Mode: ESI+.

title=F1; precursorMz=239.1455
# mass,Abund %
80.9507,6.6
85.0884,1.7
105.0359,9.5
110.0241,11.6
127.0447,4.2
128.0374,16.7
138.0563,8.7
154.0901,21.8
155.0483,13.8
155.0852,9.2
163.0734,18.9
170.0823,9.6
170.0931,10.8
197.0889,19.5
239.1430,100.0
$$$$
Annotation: Unknown. Retention time: 3.4 min.

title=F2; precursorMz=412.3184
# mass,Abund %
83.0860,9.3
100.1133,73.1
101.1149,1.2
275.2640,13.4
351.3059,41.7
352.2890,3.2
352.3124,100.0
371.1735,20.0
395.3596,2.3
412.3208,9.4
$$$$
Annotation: Fragments with one fitting formula: 100.1133 C6H14N+, 83.0860 C6H11+. Candidate ion formulas, none certain: C27H42NO2+ 0.19. Retention time: 3.1 min.

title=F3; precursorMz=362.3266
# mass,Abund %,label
57.0726,5.1,
67.0565,1.4,
71.0874,4.1,
81.0703,2.6,
83.0867,2.0,
85.1017,2.9,
95.0861,4.9,C7H11+
97.1018,1.5,
109.1011,2.6,
123.1171,2.4,
137.1322,1.7,
235.2422,1.9,
253.2523,23.0,C17H33O+
271.2631,5.9,C17H35O2+
327.2899,100.0,C20H39O3+
345.3004,50.1,C20H41O4+
362.3270,12.6,precursor
$$$$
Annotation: Probably MG 17:0, C20H40O4, as [M+NH4]+. Estimated probability 0.83. Retention time: 3.1 min.

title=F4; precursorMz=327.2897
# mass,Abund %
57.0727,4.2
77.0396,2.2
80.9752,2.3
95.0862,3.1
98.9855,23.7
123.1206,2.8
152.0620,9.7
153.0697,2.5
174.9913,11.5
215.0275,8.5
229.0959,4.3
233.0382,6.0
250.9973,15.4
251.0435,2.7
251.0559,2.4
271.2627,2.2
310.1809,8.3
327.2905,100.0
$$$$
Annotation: Ion formula probably C20H39O3+. This ion alone may not settle the call. Retention time: 3.1 min.

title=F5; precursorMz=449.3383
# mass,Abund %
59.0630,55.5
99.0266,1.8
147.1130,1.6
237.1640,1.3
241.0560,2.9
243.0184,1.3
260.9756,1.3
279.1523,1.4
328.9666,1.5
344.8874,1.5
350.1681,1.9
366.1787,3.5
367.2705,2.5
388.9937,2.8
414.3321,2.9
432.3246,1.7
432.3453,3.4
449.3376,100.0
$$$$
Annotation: Ion formula probably C26H45N2O4+. A better scan would help confirm this. Retention time: 3.4 min.

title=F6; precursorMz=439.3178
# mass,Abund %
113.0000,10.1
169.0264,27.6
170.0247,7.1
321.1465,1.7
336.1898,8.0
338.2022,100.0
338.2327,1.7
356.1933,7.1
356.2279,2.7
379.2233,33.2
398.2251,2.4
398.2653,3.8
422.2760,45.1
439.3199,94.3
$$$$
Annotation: The ion is C27H44NaO3+. This ion alone may not settle the call. Retention time: 3.2 min.

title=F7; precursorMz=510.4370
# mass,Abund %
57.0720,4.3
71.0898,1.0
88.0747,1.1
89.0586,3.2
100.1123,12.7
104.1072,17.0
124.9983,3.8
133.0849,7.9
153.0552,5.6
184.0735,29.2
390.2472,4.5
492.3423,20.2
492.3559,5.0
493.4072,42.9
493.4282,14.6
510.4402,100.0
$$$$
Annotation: Fragments with one fitting formula: 104.1072 C5H14NO+, 100.1123 C6H14N+. Often a marker: 104.1072 (choline); isomers are possible. Retention time: 3.1 min.

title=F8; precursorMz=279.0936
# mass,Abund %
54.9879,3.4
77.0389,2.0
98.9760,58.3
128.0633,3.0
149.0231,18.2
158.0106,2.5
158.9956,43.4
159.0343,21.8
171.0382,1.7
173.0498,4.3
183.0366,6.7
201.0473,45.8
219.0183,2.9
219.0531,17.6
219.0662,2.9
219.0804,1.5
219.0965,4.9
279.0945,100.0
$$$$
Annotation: The ion is C18H16OP+. Retention time: 3.1 min.

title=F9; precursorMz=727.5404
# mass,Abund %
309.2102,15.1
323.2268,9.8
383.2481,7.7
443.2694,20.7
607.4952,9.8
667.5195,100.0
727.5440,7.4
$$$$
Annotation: Losses from the precursor: C2H4O2 to 667.5195. Candidate ion formulas, none certain: C40H76N2O7P+ 0.16. Retention time: 3.2 min.

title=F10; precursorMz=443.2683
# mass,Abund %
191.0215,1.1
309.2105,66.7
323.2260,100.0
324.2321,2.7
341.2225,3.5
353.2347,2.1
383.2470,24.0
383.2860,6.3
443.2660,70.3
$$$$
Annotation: Losses from the precursor: C2H4O2 to 383.2470. Candidate ion formulas, none certain: C21H39N4O4S+ 0.10. Retention time: 3.1 min.

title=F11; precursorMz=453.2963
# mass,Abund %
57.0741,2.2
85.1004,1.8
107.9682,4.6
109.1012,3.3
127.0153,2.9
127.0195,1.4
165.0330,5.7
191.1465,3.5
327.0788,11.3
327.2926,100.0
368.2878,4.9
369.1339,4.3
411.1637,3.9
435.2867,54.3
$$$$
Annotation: Losses from the precursor: H2O to 435.2867. Candidate ion formulas, none certain: C24H41N2O6+ 0.76. The first would be C24H40N2O6 as [M+H]+. Retention time: 3.2 min.

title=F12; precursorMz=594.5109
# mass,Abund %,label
279.2341,5.7,C18H31O2+
293.2464,3.7,
363.1740,5.0,
364.1780,6.6,
391.3629,9.4,
405.3721,14.3,C27H49O2+
417.3805,4.1,
419.2270,3.8,
420.2357,6.0,
425.3541,3.1,
449.3744,3.2,
476.2979,6.5,
523.4514,8.2,C36H59O2+
541.4551,14.9,
559.4712,100.0,C36H63O4+
576.3740,2.8,
577.4840,64.1,C36H65O5+
594.5134,14.5,precursor
$$$$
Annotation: Likely formula C36H64O5 ([M+NH4]+, ion C36H68NO5+). Estimated probability 0.85. Retention time: 3.1 min.

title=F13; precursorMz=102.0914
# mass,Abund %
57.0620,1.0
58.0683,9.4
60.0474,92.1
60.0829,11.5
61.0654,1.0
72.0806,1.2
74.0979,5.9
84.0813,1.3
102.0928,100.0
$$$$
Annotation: Ion formula probably C5H12NO+. Retention time: 3.1 min.

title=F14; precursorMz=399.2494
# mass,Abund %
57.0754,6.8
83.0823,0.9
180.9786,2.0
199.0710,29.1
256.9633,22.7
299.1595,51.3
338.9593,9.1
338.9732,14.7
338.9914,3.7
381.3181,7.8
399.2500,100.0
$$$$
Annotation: Ion formula probably C18H40O7P+. A better scan would help confirm this. Retention time: 3.0 min.

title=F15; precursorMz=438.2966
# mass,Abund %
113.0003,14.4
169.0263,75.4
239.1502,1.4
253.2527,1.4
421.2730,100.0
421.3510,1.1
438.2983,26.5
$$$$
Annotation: Candidate ion formulas, none certain: C21H45NO6P+ 0.69. If C21H45NO6P+: fragment formulas: 421.2730 C21H42O6P+, 169.0263 C4H10O5P+, 113.0003 CH6O4P+. Retention time: 3.2 min.

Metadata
Organism: Homo sapiens
Study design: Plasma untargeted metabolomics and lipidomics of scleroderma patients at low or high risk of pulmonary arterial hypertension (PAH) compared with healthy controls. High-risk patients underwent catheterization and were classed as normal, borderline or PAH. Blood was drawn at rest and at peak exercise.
Material: plasma
Clinical group: scleroderma, low risk of PAH
Method: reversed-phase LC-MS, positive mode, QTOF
Treatment: rest
Data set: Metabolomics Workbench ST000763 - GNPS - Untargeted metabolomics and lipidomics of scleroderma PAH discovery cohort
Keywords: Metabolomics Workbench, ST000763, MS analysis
